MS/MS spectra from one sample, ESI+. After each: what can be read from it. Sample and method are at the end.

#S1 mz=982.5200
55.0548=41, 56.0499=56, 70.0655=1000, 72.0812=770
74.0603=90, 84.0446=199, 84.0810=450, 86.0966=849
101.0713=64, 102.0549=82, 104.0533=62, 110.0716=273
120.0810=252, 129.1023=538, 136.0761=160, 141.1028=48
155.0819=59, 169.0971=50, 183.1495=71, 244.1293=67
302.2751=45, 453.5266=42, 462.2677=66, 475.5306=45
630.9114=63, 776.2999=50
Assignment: Best ion formula, uncertain: C55H68N9O8+. Retention 246 s.
Annotated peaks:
244.1293: C10H18N3O4+
183.1495: C10H19N2O+
169.0971: C8H13N2O2+
155.0819: C7H11N2O2+
141.1028: C7H13N2O+
136.0761: C8H10NO+
120.0810: C8H10N+
110.0716: C5H8N3+
102.0549: C4H8NO2+
101.0713: C4H9N2O+
86.0966: C5H12N+
84.0810: C5H10N+
84.0446: C4H6NO+
74.0603: C3H8NO+
72.0812: C4H10N+
70.0655: C4H8N+
56.0499: C3H6N+
55.0548: C4H7+

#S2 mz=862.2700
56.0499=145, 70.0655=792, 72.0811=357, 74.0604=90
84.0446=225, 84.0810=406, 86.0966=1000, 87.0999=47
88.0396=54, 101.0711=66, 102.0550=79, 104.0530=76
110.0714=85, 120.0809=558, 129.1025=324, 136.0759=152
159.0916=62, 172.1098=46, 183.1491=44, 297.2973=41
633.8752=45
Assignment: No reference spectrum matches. Formula: undetermined. Fragments with one fitting formula: 159.0916 C10H11N2+, 136.0759 C8H10NO+, 120.0809 C8H10N+, 110.0714 C5H8N3+, 102.0550 C4H8NO2+, 101.0711 C4H9N2O+, 88.0396 C3H6NO2+, 86.0966 C5H12N+, 84.0810 C5H10N+, 84.0446 C4H6NO+, 74.0604 C3H8NO+, 72.0811 C4H10N+, 70.0655 C4H8N+, 56.0499 C3H6N+. Retention 246 s.

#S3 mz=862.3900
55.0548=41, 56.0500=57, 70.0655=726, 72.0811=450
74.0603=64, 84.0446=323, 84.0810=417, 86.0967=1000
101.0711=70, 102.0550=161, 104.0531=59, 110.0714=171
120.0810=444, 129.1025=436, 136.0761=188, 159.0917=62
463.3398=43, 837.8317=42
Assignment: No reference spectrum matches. Formula: undetermined. Fragments with one fitting formula: 159.0917 C10H11N2+, 136.0761 C8H10NO+, 120.0810 C8H10N+, 110.0714 C5H8N3+, 102.0550 C4H8NO2+, 101.0711 C4H9N2O+, 86.0967 C5H12N+, 84.0810 C5H10N+, 84.0446 C4H6NO+, 74.0603 C3H8NO+, 72.0811 C4H10N+, 70.0655 C4H8N+, 56.0500 C3H6N+. Retention 255 s.

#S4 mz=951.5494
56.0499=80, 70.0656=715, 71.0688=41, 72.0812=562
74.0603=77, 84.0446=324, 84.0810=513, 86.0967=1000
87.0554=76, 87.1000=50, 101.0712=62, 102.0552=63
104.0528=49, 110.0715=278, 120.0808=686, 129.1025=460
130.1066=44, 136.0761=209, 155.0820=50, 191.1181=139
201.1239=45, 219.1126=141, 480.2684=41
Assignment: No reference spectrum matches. Formula: undetermined. Fragments with one fitting formula: 136.0761 C8H10NO+, 120.0808 C8H10N+, 110.0715 C5H8N3+, 102.0552 C4H8NO2+, 101.0712 C4H9N2O+, 87.0554 C3H7N2O+, 86.0967 C5H12N+, 84.0810 C5H10N+, 84.0446 C4H6NO+, 74.0603 C3H8NO+, 72.0812 C4H10N+, 70.0656 C4H8N+, 56.0499 C3H6N+. Retention 256 s.

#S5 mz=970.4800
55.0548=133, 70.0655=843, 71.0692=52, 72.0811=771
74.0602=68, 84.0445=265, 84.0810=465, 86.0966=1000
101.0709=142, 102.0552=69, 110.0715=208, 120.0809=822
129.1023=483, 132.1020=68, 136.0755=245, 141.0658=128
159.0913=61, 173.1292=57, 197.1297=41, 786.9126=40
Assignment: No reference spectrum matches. Formula: undetermined. Fragments with one fitting formula: 173.1292 C8H17N2O2+, 159.0913 C10H11N2+, 141.0658 C6H9N2O2+, 132.1020 C6H14NO2+, 120.0809 C8H10N+, 110.0715 C5H8N3+, 102.0552 C4H8NO2+, 101.0709 C4H9N2O+, 86.0966 C5H12N+, 84.0810 C5H10N+, 84.0445 C4H6NO+, 74.0602 C3H8NO+, 72.0811 C4H10N+, 70.0655 C4H8N+, 55.0548 C4H7+. Retention 260 s.

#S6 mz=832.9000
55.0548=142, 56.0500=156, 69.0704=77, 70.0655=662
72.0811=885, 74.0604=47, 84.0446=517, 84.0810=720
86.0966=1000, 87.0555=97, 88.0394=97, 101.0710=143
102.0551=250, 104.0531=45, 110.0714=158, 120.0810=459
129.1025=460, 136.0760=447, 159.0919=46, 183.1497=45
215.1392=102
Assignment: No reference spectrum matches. Formula: undetermined. Fragments with one fitting formula: 136.0760 C8H10NO+, 120.0810 C8H10N+, 110.0714 C5H8N3+, 102.0551 C4H8NO2+, 101.0710 C4H9N2O+, 88.0394 C3H6NO2+, 87.0555 C3H7N2O+, 86.0966 C5H12N+, 84.0810 C5H10N+, 84.0446 C4H6NO+, 72.0811 C4H10N+, 70.0655 C4H8N+, 69.0704 C5H9+, 56.0500 C3H6N+, 55.0548 C4H7+. Retention 263 s.

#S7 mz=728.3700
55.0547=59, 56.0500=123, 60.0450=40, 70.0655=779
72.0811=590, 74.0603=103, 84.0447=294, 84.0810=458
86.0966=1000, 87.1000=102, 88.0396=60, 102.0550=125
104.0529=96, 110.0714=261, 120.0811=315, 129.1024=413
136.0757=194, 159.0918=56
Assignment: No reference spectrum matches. Ranked ion formulas (unconfirmed): C45H50N3O6+ (91% of fragment height). Fragments with one fitting formula: 159.0918 C10H11N2+, 136.0757 C8H10NO+, 120.0811 C8H10N+, 110.0714 C5H8N3+, 102.0550 C4H8NO2+, 88.0396 C3H6NO2+, 86.0966 C5H12N+, 84.0810 C5H10N+, 84.0447 C4H6NO+, 74.0603 C3H8NO+, 72.0811 C4H10N+, 70.0655 C4H8N+, 56.0500 C3H6N+, 55.0547 C4H7+. Retention 272 s.

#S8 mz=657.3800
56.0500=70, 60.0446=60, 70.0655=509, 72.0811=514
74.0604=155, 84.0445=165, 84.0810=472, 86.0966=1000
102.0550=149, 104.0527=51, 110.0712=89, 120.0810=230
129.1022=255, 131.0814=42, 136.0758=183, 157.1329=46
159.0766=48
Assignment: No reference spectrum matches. Ranked ion formulas (unconfirmed): C29H57N2O14+ (88% of fragment height). Fragments with one fitting formula: 136.0758 C8H10NO+, 120.0810 C8H10N+, 110.0712 C5H8N3+, 102.0550 C4H8NO2+, 86.0966 C5H12N+, 84.0810 C5H10N+, 84.0445 C4H6NO+, 74.0604 C3H8NO+, 72.0811 C4H10N+, 70.0655 C4H8N+, 60.0446 C2H6NO+, 56.0500 C3H6N+. Retention 274 s.

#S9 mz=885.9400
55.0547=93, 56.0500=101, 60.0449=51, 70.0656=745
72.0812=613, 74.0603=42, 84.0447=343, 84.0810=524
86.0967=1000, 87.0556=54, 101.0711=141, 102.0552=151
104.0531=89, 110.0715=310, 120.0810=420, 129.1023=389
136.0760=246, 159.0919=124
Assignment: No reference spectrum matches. Formula: undetermined. Fragments with one fitting formula: 159.0919 C10H11N2+, 136.0760 C8H10NO+, 120.0810 C8H10N+, 110.0715 C5H8N3+, 102.0552 C4H8NO2+, 101.0711 C4H9N2O+, 87.0556 C3H7N2O+, 86.0967 C5H12N+, 84.0810 C5H10N+, 84.0447 C4H6NO+, 72.0812 C4H10N+, 70.0656 C4H8N+, 60.0449 C2H6NO+, 56.0500 C3H6N+, 55.0547 C4H7+. Retention 276 s.

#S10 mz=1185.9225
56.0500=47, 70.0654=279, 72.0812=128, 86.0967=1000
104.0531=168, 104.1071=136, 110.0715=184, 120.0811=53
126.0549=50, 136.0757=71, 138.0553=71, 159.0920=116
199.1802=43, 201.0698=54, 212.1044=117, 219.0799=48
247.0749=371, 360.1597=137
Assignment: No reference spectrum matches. Formula: undetermined. Fragments with one fitting formula: 159.0920 C10H11N2+, 138.0553 C7H8NO2+, 136.0757 C8H10NO+, 126.0549 C6H8NO2+, 120.0811 C8H10N+, 110.0715 C5H8N3+, 104.1071 C5H14NO+, 86.0967 C5H12N+, 72.0812 C4H10N+, 70.0654 C4H8N+. Retention 350 s.

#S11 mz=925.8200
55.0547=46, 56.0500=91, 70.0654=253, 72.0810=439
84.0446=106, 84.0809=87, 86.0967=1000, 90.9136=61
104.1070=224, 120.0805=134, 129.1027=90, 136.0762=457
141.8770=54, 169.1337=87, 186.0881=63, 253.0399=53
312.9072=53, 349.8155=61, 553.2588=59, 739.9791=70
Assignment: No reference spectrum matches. Formula: undetermined. Fragments with one fitting formula: 169.1337 C9H17N2O+, 136.0762 C8H10NO+, 120.0805 C8H10N+, 104.1070 C5H14NO+, 86.0967 C5H12N+, 84.0809 C5H10N+, 84.0446 C4H6NO+, 72.0810 C4H10N+, 70.0654 C4H8N+, 56.0500 C3H6N+. Retention 357 s.

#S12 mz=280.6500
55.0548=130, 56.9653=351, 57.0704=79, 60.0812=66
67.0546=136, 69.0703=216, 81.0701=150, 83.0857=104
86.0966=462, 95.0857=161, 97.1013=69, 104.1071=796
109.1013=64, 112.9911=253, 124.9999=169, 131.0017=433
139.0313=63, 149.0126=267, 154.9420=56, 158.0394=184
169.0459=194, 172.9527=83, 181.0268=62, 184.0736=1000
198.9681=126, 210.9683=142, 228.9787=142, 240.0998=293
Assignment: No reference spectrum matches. Formula: undetermined. Fragments with one fitting formula: 69.0703 C5H9+, 67.0546 C5H7+, 60.0812 C3H10N+, 57.0704 C4H9+, 55.0548 C4H7+. Retention 381 s.

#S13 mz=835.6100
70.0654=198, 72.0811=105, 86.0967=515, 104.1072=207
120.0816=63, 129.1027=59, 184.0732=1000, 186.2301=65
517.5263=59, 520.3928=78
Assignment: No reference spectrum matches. Formula: undetermined. Fragments with one fitting formula: 120.0816 C8H10N+, 104.1072 C5H14NO+, 86.0967 C5H12N+, 72.0811 C4H10N+, 70.0654 C4H8N+. Retention 399 s.

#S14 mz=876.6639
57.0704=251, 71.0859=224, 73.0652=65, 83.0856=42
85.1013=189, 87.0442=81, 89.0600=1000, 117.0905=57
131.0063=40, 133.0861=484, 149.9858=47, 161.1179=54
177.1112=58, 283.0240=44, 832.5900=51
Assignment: [M+NH4]+ of C44H90O15; a weak lead is CCCCCCCCCCCCCCCCOCCOCCOCCOCCOCCOCCOCCOCCOCCOCCOCCOCCOCCOCCO or something close to it. Class: Organooxygen compounds. Retention 500 s.
Annotated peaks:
161.1179: C8H17O3+
133.0861: C6H13O3+
117.0905: C6H13O2+
89.0600: C4H9O2+
87.0442: C4H7O2+
85.1013: C6H13+
83.0856: C6H11+
73.0652: C4H9O+
71.0859: C5H11+
57.0704: C4H9+
Chance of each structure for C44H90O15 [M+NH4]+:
CCCCCCCCCCCCCCCCOCCOCCOCCOCCOCCOCCOCCOCCOCCOCCOCCOCCOCCOCCO, p=0.59
something else, p=0.41

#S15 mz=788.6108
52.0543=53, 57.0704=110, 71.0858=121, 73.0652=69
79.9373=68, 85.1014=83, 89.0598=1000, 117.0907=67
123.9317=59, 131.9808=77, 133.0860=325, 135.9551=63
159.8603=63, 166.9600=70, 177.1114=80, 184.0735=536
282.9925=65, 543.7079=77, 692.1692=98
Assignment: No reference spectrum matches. Formula: undetermined. Fragments with one fitting formula: 133.0860 C6H13O3+, 89.0598 C4H9O2+, 85.1014 C6H13+, 73.0652 C4H9O+, 71.0858 C5H11+, 57.0704 C4H9+. Retention 503 s.

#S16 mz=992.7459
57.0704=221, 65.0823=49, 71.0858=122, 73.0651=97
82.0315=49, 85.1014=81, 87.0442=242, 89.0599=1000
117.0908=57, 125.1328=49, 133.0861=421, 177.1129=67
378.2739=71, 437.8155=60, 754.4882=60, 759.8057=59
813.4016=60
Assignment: [M+NH4]+ of C50H102O17; a weak lead is CCCCCCCCCCCCCCCCCCOCCOCCOCCOCCOCCOCCOCCOCCOCCOCCOCCOCCOCCOCCOCCOCCO or something close to it. Retention 536 s.
Annotated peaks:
177.1129: C8H17O4+
133.0861: C6H13O3+
125.1328: C9H17+
117.0908: C6H13O2+
89.0599: C4H9O2+
87.0442: C4H7O2+
85.1014: C6H13+
73.0651: C4H9O+
71.0858: C5H11+
57.0704: C4H9+
Chance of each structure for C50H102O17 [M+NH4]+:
CCCCCCCCCCCCCCCCCCOCCOCCOCCOCCOCCOCCOCCOCCOCCOCCOCCOCCOCCOCCOCCOCCO, p=0.40
CC(C)CCCCCCCCCCCCCCCOCCOCCOCCOCCOCCOCCOCCOCCOCCOCCOCCOCCOCCOCCOCCOCCO, p=0.07
something else, p=0.53

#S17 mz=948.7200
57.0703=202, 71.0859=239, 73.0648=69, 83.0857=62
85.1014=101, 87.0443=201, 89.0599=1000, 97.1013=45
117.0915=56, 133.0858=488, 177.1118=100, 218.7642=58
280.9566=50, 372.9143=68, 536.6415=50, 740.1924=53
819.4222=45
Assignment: Likely formula C48H98O16 ([M+NH4]+, ion C48H102NO16+). Class: Organooxygen compounds. Retention 538 s.
Annotated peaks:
177.1118: C8H17O4+
133.0858: C6H13O3+
117.0915: C6H13O2+
97.1013: C7H13+
89.0599: C4H9O2+
87.0443: C4H7O2+
85.1014: C6H13+
83.0857: C6H11+
73.0648: C4H9O+
71.0859: C5H11+
57.0703: C4H9+
Chance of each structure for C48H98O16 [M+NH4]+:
CCCCCCCCCCCCCCCCCCOCCOCCOCCOCCOCCOCCOCCOCCOCCOCCOCCOCCOCCOCCOCCO, p=0.48
something else, p=0.52

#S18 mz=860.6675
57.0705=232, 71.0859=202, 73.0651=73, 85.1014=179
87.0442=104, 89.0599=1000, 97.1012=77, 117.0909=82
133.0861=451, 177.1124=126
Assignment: [M+NH4]+ of C44H90O14; a weak lead is CCCCCCCCCCCCCCCCCCOCCOCCOCCOCCOCCOCCOCCOCCOCCOCCOCCOCCOCCO or something close to it. Class: Organooxygen compounds. Retention 540 s.
Annotated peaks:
177.1124: C8H17O4+
133.0861: C6H13O3+
117.0909: C6H13O2+
97.1012: C7H13+
89.0599: C4H9O2+
87.0442: C4H7O2+
85.1014: C6H13+
73.0651: C4H9O+
71.0859: C5H11+
57.0705: C4H9+
Chance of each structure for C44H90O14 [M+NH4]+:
CCCCCCCCCCCCCCCCCCOCCOCCOCCOCCOCCOCCOCCOCCOCCOCCOCCOCCOCCO, p=0.58
something else, p=0.42

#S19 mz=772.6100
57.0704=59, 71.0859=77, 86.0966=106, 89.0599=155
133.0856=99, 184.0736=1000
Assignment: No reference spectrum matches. Formula: undetermined. Fragments with one fitting formula: 89.0599 C4H9O2+, 86.0966 C5H12N+, 71.0859 C5H11+, 57.0704 C4H9+. Retention 544 s.

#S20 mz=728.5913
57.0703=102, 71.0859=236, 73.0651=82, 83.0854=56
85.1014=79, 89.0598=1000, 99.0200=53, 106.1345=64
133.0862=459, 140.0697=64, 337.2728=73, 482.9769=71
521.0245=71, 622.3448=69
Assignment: [M+NH4]+ of C38H78O11; a weak lead is CCCCCCCCCCCCCCCCCCOCCOCCOCCOCCOCCOCCOCCOCCOCCOCCO or something close to it. Class: Organooxygen compounds. Retention 545 s.
Annotated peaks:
337.2728: C21H37O3+
85.1014: C6H13+
83.0854: C6H11+
73.0651: C4H9O+
71.0859: C5H11+
57.0703: C4H9+
Chance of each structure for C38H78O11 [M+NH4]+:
CCCCCCCCCCCCCCCCCCOCCOCCOCCOCCOCCOCCOCCOCCOCCOCCO, p=0.66
something else, p=0.34

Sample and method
Organism or sample type: Mus musculus
MS platform: Q Exactive
Material: duodenum
Method: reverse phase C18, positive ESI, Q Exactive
Extract: methanol-water (1:1)
Project: ABX 3D Mouse Plates 1-16
